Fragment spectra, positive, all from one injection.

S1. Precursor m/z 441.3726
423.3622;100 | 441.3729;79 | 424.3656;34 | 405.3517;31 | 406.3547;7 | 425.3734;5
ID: C30H49O2+; most likely C30H48O2 as [M+H]+. No structure assigned.
Structure candidates for C30H48O2 [M+H]+, most likely first: Ganodermadiol, CC(=CCCC(C)C1CCC2(C)C3=CCC4C(C)(CCC(O)C4(C)C)C3=CCC12C)CO: 0.12; CC(C)=CCCC(C)C1CC(O)C2(C)C3=CCC4C(C)(CCC(O)C4(C)C)C3=CCC12C: 0.05; not listed: 0.83
Peaks: 441.3729 = C30H49O2+ (precursor); 423.3622 = C30H47O+ (loss of H2O); 405.3517 = C30H45+ (loss of 2 H2O)

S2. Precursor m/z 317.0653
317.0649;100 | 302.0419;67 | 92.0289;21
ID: The ion is C16H13O7+.
Peaks: 317.0649 = C16H13O7+ (precursor); 302.0419 = C15H10O7+•

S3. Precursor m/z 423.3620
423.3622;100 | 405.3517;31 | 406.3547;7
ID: The ion is C30H47O+.
Peaks: 423.3622 = C30H47O+ (precursor); 405.3517 = C30H45+ (loss of H2O)

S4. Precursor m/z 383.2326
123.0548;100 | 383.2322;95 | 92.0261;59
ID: Ion formula probably C23H31N2O3+.
Peaks: 383.2322 = C23H31N2O3+ (precursor); 123.0548 = C6H7N2O+; 92.0261 = C6H4O+•

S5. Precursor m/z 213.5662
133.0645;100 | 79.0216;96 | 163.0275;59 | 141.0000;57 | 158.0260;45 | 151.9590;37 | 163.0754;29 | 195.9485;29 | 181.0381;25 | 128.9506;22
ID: No formula scored well. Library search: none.

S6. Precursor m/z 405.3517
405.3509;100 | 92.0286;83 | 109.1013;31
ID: Ion formula probably C30H45+. May be an in-source fragment.

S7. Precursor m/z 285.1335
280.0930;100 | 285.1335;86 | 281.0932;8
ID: The ion is C14H21O6+. This scan alone may not settle the call. Much of the strong signal is not assigned to this ion.

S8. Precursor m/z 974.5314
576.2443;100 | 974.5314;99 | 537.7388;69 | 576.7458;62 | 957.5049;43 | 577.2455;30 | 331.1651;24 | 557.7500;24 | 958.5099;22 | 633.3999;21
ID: Ion formula probably C48H80NO19+.

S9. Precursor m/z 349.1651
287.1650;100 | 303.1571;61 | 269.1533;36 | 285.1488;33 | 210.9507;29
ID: The ion is C19H25O6+. This scan alone may not settle the call.
Peaks: 287.1650 = C18H23O3+ (loss of CH2O3); 285.1488 = C18H21O3+ (loss of CH2O2 + H2O); 269.1533 = C18H21O2+ (loss of CH4O4)

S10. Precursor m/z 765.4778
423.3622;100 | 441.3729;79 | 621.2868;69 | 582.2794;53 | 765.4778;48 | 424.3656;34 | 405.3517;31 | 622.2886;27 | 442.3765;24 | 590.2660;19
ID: Ion formula probably C42H69O12+.

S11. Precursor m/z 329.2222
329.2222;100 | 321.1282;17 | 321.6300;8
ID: The ion is C20H29N2O2+. This scan alone may not settle the call.

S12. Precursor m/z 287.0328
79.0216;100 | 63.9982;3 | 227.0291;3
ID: Ranked ion formulas (unconfirmed): C10H11N2O6S+, score 0.42. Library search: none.

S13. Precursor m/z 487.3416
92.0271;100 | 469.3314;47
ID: C30H47O5+; most likely C30H46O5 as [M+H]+. No structure assigned.

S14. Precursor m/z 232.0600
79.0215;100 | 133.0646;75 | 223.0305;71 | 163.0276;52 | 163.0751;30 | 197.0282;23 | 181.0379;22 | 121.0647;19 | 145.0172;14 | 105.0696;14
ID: By mass alone: 121.0647 C8H9O+, 105.0696 C8H9+. No formula scored well. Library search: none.

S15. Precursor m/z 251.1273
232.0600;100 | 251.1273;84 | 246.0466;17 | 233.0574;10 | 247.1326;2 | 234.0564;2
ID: The ion is C14H19O4+. This scan alone may not settle the call. Much of the strong signal is not assigned to this ion.
